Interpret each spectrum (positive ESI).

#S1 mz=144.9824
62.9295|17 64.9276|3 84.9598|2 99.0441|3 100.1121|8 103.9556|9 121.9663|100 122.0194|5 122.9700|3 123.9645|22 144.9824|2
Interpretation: Likely inorganic or metal-containing ion. tR 280 s.

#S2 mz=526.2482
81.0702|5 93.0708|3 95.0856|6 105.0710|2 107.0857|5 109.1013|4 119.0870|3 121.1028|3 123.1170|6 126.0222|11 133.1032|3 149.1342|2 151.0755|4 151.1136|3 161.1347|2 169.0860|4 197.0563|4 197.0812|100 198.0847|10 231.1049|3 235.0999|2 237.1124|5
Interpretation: By mass alone: 123.1170 C9H15+, 95.0856 C7H11+. tR 281 s.

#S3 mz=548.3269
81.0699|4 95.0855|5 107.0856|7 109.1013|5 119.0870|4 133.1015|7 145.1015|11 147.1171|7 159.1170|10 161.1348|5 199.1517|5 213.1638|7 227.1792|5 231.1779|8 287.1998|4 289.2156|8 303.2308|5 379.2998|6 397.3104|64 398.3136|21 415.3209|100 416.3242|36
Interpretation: Ion C27H50NO8S+, likely [M+NH4]+ of C27H46O8S; structure open. tR 283 s.

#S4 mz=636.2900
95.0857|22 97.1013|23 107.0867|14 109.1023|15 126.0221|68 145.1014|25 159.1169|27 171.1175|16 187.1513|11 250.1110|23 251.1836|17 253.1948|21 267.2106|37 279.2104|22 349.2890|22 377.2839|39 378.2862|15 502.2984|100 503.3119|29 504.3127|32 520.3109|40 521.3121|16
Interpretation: By mass alone: 171.1175 C13H15+, 159.1169 C12H15+, 145.1014 C11H13+, 97.1013 C7H13+, 95.0857 C7H11+. tR 283 s.

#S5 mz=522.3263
75.0266|68 [C3H7S+] 81.0701|52 [C6H9+] 95.0856|58 [C7H11+] 107.0856|49 [C8H11+] 109.1013|47 [C8H13+] 121.1014|61 [C9H13+] 126.0222|98 [C2H8NO3S+] 133.1016|34 [C10H13+] 135.1171|56 [C10H15+] 145.1014|49 [C11H13+] 147.1172|57 [C11H15+] 149.1328|40 [C11H17+] 159.1169|61 [C12H15+] 161.1325|85 [C12H17+] 173.1328|45 [C13H17+] 175.1486|52 [C13H19+] 187.1489|34 [C14H19+] 201.1639|82 [C15H21+] 215.1794|37 [C16H23+] 379.2997|75 [C27H39O+] 504.3135|100 [C29H46NO4S+ (loss of H2O)] 505.3284|33
Interpretation: Ion C29H48NO5S+, likely [M+H-2H2O]+ of C29H51NO7S; structure open. Likely class: Steroids and steroid derivatives. tR 283 s.
Chance of each structure for C29H51NO7S [M+H-2H2O]+: CC(CCC(O)C(C)C(=O)NCCS(=O)(=O)O)C1CCC2C3C(O)CC4CC(O)CCC4(C)C3CCC12C (in silico), p=0.11; not listed, p=0.89

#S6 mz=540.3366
81.0701|33 [C6H9+] 95.0856|36 [C7H11+] 107.0856|26 [C8H11+] 109.1013|30 [C8H13+] 119.0859|22 [C9H11+] 121.1013|26 [C9H13+] 126.0221|56 [C2H8NO3S+] 133.1013|21 [C10H13+] 135.1171|23 [C10H15+] 145.1013|33 [C11H13+] 147.1172|26 [C11H15+] 159.1169|41 [C12H15+] 161.1323|30 [C12H17+] 175.1482|35 [C13H19+] 201.1641|52 [C15H21+] 241.1958|21 [C18H25+] 253.1991|25 [C16H29S+] 351.3051|22 [C26H39+] 379.2997|63 [C27H39O+] 380.3038|24 504.3148|100 [C29H46NO4S+ (loss of 2 H2O)] 505.3162|44
Interpretation: Ion formula C29H50NO6S+; adduct and structure open. Likely class: Steroids and steroid derivatives. A better scan would help confirm this. tR 284 s.

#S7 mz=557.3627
81.0701|25 [C6H9+] 85.0285|41 [C4H5O2+] 95.0855|21 [C7H11+] 107.0868|14 109.1024|14 121.1015|19 [C9H13+] 123.1183|14 126.0238|14 [C5H6N2S+•] 135.1186|15 147.1171|20 [C11H15+] 149.1345|17 159.1188|15 161.1343|16 173.1351|13 [C10H21S+] 175.1509|15 [C10H23S+] 201.1672|29 [C12H25S+] 215.1827|15 [C13H27S+] 234.9804|14 379.3000|37 504.3139|100 [C29H46NO4S+ (loss of 2 H2O + NH3)] 505.3170|39 506.3318|13
Interpretation: Ion C29H53N2O6S+, likely [M+NH4]+ of C29H49NO6S; structure open. tR 284 s.

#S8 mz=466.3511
81.0701|29 [C6H9+] 95.0855|31 [C7H11+] 107.0857|29 [C8H11+] 109.1015|24 [C8H13+] 121.1013|29 [C9H13+] 126.0222|77 128.0180|40 135.1187|29 145.1014|27 [C11H13+] 147.1172|31 [C11H15+] 149.1326|23 [C11H17+] 159.1169|23 [C12H15+] 161.1326|30 [C12H17+] 201.1642|45 [C15H21+] 202.1676|26 215.1797|43 [C16H23+] 216.1828|25 395.2949|42 [C27H39O2+ (loss of H9NO3)] 413.3051|100 [C27H41O3+ (loss of 2 H2O + NH3)] 414.3098|34 431.3161|57 [C27H43O4+ (loss of H2O + NH3)] 432.3190|23
Interpretation: Ion formula probably C27H48NO5+. tR 284 s.

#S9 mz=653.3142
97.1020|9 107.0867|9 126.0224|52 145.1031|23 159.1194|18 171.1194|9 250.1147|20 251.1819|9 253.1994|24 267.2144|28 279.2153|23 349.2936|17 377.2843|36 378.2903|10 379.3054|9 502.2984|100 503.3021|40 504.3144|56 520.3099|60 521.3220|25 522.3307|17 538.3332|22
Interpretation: By mass alone: 107.0867 C8H11+, 97.1020 C7H13+. tR 285 s.

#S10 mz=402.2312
67.0546|18 [C5H7+] 79.0544|10 [C6H7+] 81.0700|23 [C6H9+] 83.0856|7 [C6H11+] 91.0542|7 [C7H7+] 93.0699|18 [C7H9+] 95.0855|23 [C7H11+] 107.0856|15 [C8H11+] 109.1012|12 [C8H13+] 119.0857|8 [C9H11+] 121.1013|30 [C9H13+] 126.0221|71 [C2H8NO3S+] 133.1014|10 [C10H13+] 135.1170|25 [C10H15+] 145.1013|7 [C11H13+] 147.1169|8 [C11H15+] 149.1326|11 [C11H17+] 249.2209|9 [C17H29O+] 259.2052|9 [C18H27O+] 277.2156|100 [C18H29O2+] 278.2191|24 402.2311|16 [C20H36NO5S+ (precursor)]
Interpretation: A weak lead: FA 18:3;O amide of taurine, C20H35NO5S, [M+H]+. tR 286 s.

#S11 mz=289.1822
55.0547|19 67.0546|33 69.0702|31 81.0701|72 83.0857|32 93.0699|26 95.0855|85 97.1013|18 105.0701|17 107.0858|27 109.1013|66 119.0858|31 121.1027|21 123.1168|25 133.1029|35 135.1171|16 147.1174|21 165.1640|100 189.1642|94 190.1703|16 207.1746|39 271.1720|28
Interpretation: Mass differences fit H2O to 271.1720. By mass alone: 165.1640 C12H21+, 147.1174 C11H15+, 123.1168 C9H15+, 109.1013 C8H13+, 97.1013 C7H13+, 95.0855 C7H11+, 83.0857 C6H11+, 81.0701 C6H9+, 69.0702 C5H9+, 67.0546 C5H7+, 55.0547 C4H7+. Ranked ion formulas (unconfirmed): C15H29O3S+, score 0.30. tR 286 s.

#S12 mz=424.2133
75.0266|10 [C3H7S+] 81.0707|6 [C6H9+] 87.0448|3 92.0534|2 93.0706|2 95.0868|6 109.1021|3 119.0866|3 126.0232|5 148.0041|100 [C2H7NNaO3S+] 149.0974|4 151.0758|9 [C9H11O2+] 161.1331|4 169.0275|3 191.1099|5 [C9H19O2S+] 230.1578|11 [C12H24NOS+] 254.2521|6 285.2428|8 [C17H33O3+] 355.2697|8 373.2803|8 380.2249|10 [C19H35NNaO3S+ (loss of CO2)] 424.2128|53 [C20H35NNaO5S+ (precursor)]
Interpretation: Ion C20H35NNaO5S+, likely [M+Na]+ of C20H35NO5S; structure open. Likely class: Fatty Acyls. tR 287 s.

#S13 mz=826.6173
119.0865|4 145.1036|2 201.1677|2 309.2627|9 325.2580|4 355.2694|7 373.2802|10 391.2931|8 436.3417|15 [C26H46NO4+] 437.1942|100 [C26H29O6+] 437.3511|4 438.1975|30 695.6996|2 716.6373|2
Interpretation: Ion formula probably C50H84NO8+. This ion alone may not settle the call. tR 292 s.

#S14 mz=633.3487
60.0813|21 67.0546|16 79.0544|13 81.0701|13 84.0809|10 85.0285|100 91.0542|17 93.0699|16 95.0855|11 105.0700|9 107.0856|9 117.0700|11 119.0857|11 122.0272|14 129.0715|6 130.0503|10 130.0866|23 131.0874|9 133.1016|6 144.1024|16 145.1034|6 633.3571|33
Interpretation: By mass alone: 144.1024 C7H14NO2+, 133.1016 C10H13+, 130.0866 C6H12NO2+, 130.0503 C5H8NO3+, 119.0857 C9H11+, 117.0700 C9H9+, 107.0856 C8H11+, 105.0700 C8H9+, 95.0855 C7H11+, 93.0699 C7H9+, 91.0542 C7H7+, 85.0285 C4H5O2+, 84.0809 C5H10N+, 81.0701 C6H9+, 79.0544 C6H7+, 67.0546 C5H7+, 60.0813 C3H10N+. tR 292 s.

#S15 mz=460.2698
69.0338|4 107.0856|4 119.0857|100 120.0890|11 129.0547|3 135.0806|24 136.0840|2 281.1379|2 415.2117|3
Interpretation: By mass alone: 119.0857 C9H11+. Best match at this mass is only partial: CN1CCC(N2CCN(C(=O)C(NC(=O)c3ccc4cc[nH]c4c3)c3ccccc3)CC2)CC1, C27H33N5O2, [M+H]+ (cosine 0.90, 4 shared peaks). tR 294 s.

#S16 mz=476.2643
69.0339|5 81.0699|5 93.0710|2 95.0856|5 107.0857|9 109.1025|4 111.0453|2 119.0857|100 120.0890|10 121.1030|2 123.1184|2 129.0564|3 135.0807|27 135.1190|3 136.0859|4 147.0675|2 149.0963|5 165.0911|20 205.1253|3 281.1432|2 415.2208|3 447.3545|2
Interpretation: By mass alone: 119.0857 C9H11+, 107.0857 C8H11+, 95.0856 C7H11+, 81.0699 C6H9+. tR 296 s.

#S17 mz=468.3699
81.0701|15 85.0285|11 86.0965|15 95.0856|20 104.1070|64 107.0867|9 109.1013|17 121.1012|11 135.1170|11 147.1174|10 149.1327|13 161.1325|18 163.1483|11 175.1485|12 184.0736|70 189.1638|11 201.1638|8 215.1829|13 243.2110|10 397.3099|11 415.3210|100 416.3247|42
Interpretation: By mass alone: 163.1483 C12H19+, 161.1325 C12H17+, 149.1327 C11H17+, 147.1174 C11H15+, 135.1170 C10H15+, 121.1012 C9H13+, 109.1013 C8H13+, 104.1070 C5H14NO+, 95.0856 C7H11+, 86.0965 C5H12N+, 85.0285 C4H5O2+, 81.0701 C6H9+. tR 298 s.

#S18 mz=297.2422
67.0547|20 [C5H7+] 69.0702|15 [C5H9+] 71.0859|17 [C5H11+] 81.0700|37 [C6H9+] 83.0857|12 [C6H11+] 93.0700|13 [C7H9+] 95.0855|33 [C7H11+] 97.1023|13 [C7H13+] 99.0806|12 [C6H11O+] 107.0857|16 [C8H11+] 109.1015|21 [C8H13+] 121.1028|18 133.1015|19 [C10H13+] 145.1014|19 [C11H13+] 147.1170|15 [C11H15+] 155.0878|15 159.1170|20 [C12H15+] 197.1358|16 211.1483|35 253.1949|100 261.2215|14 [C18H29O+ (loss of 2 H2O)] 279.2313|29 [C18H31O2+ (loss of H2O)]
Interpretation: Ion formula C18H33O3+; adduct and structure open. A better scan would help confirm this. tR 298 s.

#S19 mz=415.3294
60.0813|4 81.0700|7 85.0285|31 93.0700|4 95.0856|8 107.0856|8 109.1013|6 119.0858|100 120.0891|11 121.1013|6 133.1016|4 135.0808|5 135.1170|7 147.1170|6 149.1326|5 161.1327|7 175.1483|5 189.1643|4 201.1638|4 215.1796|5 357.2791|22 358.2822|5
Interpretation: By mass alone: 161.1327 C12H17+, 147.1170 C11H15+, 135.1170 C10H15+, 135.0808 C9H11O+, 121.1013 C9H13+, 119.0858 C9H11+, 109.1013 C8H13+, 107.0856 C8H11+, 95.0856 C7H11+, 85.0285 C4H5O2+, 81.0700 C6H9+. Ranked ion formulas (unconfirmed): C26H43N2O2+, score 0.14. tR 299 s.

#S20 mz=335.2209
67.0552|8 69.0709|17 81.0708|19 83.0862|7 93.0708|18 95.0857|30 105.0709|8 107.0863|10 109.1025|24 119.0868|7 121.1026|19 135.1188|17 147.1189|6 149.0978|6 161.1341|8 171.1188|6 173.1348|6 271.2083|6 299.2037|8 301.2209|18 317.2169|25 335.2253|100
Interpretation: By mass alone: 107.0863 C8H11+, 105.0709 C8H9+, 95.0857 C7H11+, 93.0708 C7H9+, 83.0862 C6H11+, 81.0708 C6H9+, 69.0709 C5H9+, 67.0552 C5H7+. tR 300 s.

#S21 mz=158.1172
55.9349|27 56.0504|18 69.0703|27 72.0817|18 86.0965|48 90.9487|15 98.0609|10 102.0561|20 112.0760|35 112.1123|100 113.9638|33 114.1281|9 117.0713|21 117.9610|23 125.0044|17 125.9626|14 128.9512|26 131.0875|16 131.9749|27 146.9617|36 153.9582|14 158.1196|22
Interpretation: Ion C8H16NO2+, likely [M+H]+ of C8H15NO2; structure open. tR 300 s.

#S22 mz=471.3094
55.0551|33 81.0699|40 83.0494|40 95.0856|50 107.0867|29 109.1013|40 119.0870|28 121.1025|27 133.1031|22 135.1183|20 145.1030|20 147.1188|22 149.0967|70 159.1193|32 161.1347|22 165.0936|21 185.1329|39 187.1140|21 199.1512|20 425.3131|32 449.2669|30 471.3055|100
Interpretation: By mass alone: 149.0967 C10H13O+, 109.1013 C8H13+, 95.0856 C7H11+, 81.0699 C6H9+, 55.0551 C4H7+. tR 301 s.

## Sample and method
Organism: Mus musculus
Mass spectrometer: Q-Exactive
Preparation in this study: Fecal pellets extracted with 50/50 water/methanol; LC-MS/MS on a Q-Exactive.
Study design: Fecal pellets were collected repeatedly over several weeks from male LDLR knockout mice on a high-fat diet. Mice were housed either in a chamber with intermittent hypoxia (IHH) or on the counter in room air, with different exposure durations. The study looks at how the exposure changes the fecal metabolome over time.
Run details: time: collection 2; genotype: LDLR knockout; treatment: room air control; medium: high-fat diet; setting: On counter; latitude and longitude as deposited: 32.84 N, 117.26 W; material: feces; dose: 8 weeks; extract: 50/50 water/methanol; cage: 3
Title: Mouse Fecal Metabolites
MassIVE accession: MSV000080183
